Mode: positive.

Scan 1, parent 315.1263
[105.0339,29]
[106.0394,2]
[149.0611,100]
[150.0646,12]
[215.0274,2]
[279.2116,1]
Likely Diethylene glycol dibenzoate, O=C(OCCOCCOC(=O)c1ccccc1)c1ccccc1 or a close isomer (C18H18O5, [M+H]+). Confidence 0.89. Retention time: 5.3 min.
Ranked candidates for C18H18O5 [M+H]+: Diethylene glycol dibenzoate, O=C(OCCOCCOC(=O)c1ccccc1)c1ccccc1 0.48 | none of these 0.52
Assigned peaks: 105.0339 C7H5O+ | 149.0611 C9H9O2+ (C9H10O3 lost)

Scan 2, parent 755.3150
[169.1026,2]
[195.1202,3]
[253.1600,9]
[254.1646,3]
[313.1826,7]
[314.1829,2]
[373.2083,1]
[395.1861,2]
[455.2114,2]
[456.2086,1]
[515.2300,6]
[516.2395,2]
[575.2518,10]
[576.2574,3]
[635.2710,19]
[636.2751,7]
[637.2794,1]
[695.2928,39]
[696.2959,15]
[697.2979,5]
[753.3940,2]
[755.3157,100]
Best ion formula, uncertain: C34H52NaO17+. Confidence 0.67. Retention time: 5.5 min.
Assigned peaks: 169.1026 C13H13+ | 253.1600 C18H21O+ | 755.3157 C34H52NaO17+ precursor

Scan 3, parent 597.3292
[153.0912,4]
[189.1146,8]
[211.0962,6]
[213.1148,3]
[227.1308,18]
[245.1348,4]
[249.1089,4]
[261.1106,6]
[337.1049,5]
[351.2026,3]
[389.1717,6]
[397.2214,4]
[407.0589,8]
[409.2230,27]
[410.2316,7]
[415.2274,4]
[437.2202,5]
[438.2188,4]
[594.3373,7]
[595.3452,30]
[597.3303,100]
Best ion formula, uncertain: C29H50NaO11+. Confidence 0.63. Retention time: 5.7 min.
Assigned peaks: 153.0912 C9H13O2+ | 189.1146 C9H17O4+ | 213.1148 C11H17O4+ | 227.1308 C12H19O4+ | 249.1089 C12H18NaO4+ | 351.2026 C16H31O8+ | 415.2274 C19H36NaO8+ (C10H14O3 lost) | 437.2202 C21H34NaO8+ (C8H16O3 lost) | 597.3303 C29H50NaO11+ precursor

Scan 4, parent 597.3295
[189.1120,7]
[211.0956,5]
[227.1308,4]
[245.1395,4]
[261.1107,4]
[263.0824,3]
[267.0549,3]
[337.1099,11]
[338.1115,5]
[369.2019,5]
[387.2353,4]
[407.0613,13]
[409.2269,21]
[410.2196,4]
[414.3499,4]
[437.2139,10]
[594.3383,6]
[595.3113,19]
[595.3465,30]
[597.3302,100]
Best ion formula, uncertain: C29H50NaO11+. Retention time: 5.8 min.

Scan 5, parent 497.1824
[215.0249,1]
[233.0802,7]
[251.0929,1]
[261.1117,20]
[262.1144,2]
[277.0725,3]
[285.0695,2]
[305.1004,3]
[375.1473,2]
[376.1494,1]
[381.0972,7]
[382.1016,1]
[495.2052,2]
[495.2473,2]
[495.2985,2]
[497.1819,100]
C25H30NaO9+; most likely C25H30O9 as [M+Na]+. No structure assigned. This scan alone may not settle the call. Confidence 0.84. Retention time: 5.6 min.
Assigned peaks: 251.0929 C13H15O5+ | 277.0725 C14H13O6+ | 375.1473 C20H23O7+ (C5H7NaO2 lost) | 381.0972 C19H18NaO7+ (C6H12O2 lost) | 497.1819 C25H30NaO9+ precursor

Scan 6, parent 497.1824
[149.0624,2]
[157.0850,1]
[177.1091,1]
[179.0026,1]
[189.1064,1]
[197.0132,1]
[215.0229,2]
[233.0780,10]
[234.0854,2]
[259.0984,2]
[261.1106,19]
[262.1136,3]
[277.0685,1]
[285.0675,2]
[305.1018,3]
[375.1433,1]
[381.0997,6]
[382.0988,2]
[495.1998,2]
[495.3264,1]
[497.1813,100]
C25H30NaO9+; most likely C25H30O9 as [M+Na]+. No structure assigned. Likely class: Benzene and substituted derivatives. This scan alone may not settle the call. Confidence 0.86. Retention time: 5.6 min.
Assigned peaks: 233.0780 C11H14NaO4+ | 259.0984 C15H15O4+ | 381.0997 C19H18NaO7+ (C6H12O2 lost) | 497.1813 C25H30NaO9+ precursor

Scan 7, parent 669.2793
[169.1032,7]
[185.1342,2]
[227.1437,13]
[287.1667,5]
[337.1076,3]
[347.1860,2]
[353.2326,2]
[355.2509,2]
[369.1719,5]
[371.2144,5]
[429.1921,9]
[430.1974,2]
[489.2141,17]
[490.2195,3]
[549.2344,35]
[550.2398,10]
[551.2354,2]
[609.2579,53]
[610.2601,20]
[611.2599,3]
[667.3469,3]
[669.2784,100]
Best ion formula, uncertain: C30H46NaO15+. Confidence 0.69. Retention time: 5.4 min.
Assigned peaks: 169.1032 C13H13+ | 185.1342 C14H17+ | 287.1667 C18H23O3+ | 355.2509 C20H35O5+ | 429.1921 C22H30NaO7+ | 489.2141 C24H34NaO9+ (C6H12O6 lost) | 669.2784 C30H46NaO15+ precursor

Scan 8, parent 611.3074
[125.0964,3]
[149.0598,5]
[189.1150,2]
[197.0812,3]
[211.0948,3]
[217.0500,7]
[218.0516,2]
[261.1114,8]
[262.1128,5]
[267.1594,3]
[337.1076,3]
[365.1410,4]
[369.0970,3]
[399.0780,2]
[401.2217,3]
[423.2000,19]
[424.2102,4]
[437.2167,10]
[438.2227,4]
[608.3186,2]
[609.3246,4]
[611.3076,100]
Best ion formula, uncertain: C29H48NaO12+. Retention time: 5.6 min.
Assigned peaks: 125.0964 C8H13O+ | 149.0598 C9H9O2+ | 197.0812 C10H13O4+ | 337.1076 C11H22NaO10+ | 369.0970 C11H22NaO12+ | 401.2217 C20H33O8+ | 611.3076 C29H48NaO12+ precursor

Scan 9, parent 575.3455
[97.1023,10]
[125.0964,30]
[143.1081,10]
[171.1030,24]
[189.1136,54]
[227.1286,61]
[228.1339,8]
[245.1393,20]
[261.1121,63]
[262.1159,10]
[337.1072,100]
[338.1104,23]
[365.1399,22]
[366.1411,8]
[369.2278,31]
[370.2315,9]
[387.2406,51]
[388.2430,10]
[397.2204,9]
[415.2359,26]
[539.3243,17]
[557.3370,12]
Best ion formula, uncertain: C29H51O11+. This scan alone may not settle the call. Confidence 0.69. Retention time: 5.7 min.
Assigned peaks: 97.1023 C7H13+ | 125.0964 C8H13O+ | 143.1081 C8H15O2+ | 171.1030 C9H15O3+ | 189.1136 C9H17O4+ | 227.1286 C12H19O4+ | 245.1393 C12H21O5+ | 261.1121 C15H17O4+ | 369.2278 C20H33O6+ | 387.2406 C20H35O7+ (C9H16O4 lost) | 397.2204 C21H33O7+ (C8H18O4 lost) | 415.2359 C21H35O8+ (C8H16O3 lost) | 539.3243 C29H47O9+ (2 H2O lost) | 557.3370 C29H49O10+ (H2O lost)

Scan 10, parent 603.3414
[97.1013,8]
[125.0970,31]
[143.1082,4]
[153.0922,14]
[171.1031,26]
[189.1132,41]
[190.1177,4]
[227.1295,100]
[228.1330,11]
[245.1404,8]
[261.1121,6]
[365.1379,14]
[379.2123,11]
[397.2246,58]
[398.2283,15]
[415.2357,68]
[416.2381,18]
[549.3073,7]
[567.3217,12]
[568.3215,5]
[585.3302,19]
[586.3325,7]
Best ion formula, uncertain: C30H51O12+. Retention time: 5.8 min.
Assigned peaks: 97.1013 C7H13+ | 125.0970 C8H13O+ | 143.1082 C8H15O2+ | 153.0922 C9H13O2+ | 171.1031 C9H15O3+ | 189.1132 C9H17O4+ | 227.1295 C12H19O4+ | 245.1404 C12H21O5+ | 261.1121 C15H17O4+ | 379.2123 C21H31O6+ | 397.2246 C21H33O7+ | 415.2357 C21H35O8+ (C9H16O4 lost) | 549.3073 C30H45O9+ (3 H2O lost) | 567.3217 C30H47O10+ (2 H2O lost) | 585.3302 C30H49O11+ (H2O lost)

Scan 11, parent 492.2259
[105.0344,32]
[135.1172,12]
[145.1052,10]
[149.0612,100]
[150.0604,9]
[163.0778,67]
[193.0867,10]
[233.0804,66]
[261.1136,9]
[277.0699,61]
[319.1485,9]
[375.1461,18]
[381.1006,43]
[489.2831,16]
C25H34NO9+; most likely C25H30O9 as [M+NH4]+. No structure assigned. This ion alone may not settle the call. Confidence 0.83. Retention time: 5.7 min.
Assigned peaks: 105.0344 C7H5O+ | 135.1172 C10H15+ | 149.0612 C9H9O2+ | 193.0867 C11H13O3+ | 233.0804 C13H13O4+ | 261.1136 C15H17O4+ | 277.0699 C14H13O6+ | 375.1461 C20H23O7+ (C5H11NO2 lost)

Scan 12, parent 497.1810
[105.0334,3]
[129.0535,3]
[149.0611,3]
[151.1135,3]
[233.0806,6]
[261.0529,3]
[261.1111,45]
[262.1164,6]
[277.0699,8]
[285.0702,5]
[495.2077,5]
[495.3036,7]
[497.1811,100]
C25H30NaO9+; most likely C25H30O9 as [M+Na]+. No structure assigned. This scan alone may not settle the call. Confidence 0.86. Retention time: 5.6 min.
Assigned peaks: 105.0334 C7H5O+ | 149.0611 C9H9O2+ | 151.1135 C10H15O+ | 497.1811 C25H30NaO9+ precursor

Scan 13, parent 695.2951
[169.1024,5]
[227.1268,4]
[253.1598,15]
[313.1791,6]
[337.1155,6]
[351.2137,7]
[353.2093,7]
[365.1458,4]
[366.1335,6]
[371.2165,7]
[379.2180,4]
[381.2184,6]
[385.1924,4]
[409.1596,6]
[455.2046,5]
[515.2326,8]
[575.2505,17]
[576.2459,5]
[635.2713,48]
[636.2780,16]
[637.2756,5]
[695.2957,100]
Best ion formula, uncertain: C32H48NaO15+. This scan alone may not settle the call. Confidence 0.82. Retention time: 5.5 min.
Assigned peaks: 169.1024 C13H13+ | 253.1598 C18H21O+ | 337.1155 C13H21O10+ | 371.2165 C21H32NaO4+ | 455.2046 C24H32NaO7+ | 695.2957 C32H48NaO15+ precursor

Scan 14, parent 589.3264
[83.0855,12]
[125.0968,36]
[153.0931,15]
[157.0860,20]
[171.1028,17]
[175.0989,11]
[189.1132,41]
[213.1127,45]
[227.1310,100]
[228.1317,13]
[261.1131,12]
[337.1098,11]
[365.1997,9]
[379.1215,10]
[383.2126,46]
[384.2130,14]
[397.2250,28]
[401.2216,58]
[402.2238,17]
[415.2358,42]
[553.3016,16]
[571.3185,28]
Best ion formula, uncertain: C29H49O12+. This ion alone may not settle the call. Confidence 0.82. Retention time: 5.6 min.
Assigned peaks: 83.0855 C6H11+ | 125.0968 C8H13O+ | 153.0931 C9H13O2+ | 157.0860 C8H13O3+ | 171.1028 C9H15O3+ | 189.1132 C9H17O4+ | 213.1127 C11H17O4+ | 261.1131 C15H17O4+ | 337.1098 C13H21O10+ | 365.1997 C20H29O6+ | 379.1215 C15H23O11+ | 397.2250 C21H33O7+ (C8H16O5 lost) | 401.2216 C20H33O8+ (C9H16O4 lost) | 415.2358 C21H35O8+ (C8H14O4 lost) | 553.3016 C29H45O10+ (2 H2O lost) | 571.3185 C29H47O11+ (H2O lost)

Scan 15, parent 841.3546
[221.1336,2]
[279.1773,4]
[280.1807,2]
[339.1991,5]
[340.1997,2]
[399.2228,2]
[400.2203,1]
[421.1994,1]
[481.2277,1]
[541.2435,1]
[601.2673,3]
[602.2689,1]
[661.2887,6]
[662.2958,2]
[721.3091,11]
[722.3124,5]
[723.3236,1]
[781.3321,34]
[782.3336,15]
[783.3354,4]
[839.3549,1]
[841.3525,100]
Losses from the precursor: C2H4O2 to 781.3321, C6H12O6 to 661.2887. Formula: undetermined. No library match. Retention time: 5.7 min.

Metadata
Organism or sample type: Homo sapiens
Acquired on: maXis
Preparation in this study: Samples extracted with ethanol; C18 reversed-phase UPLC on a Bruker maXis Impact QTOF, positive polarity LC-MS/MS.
Clinical group: healthy late preterm infant
Material: skin swab
Method: C18 RP-UPLC maXis Impact positive mode
Keywords: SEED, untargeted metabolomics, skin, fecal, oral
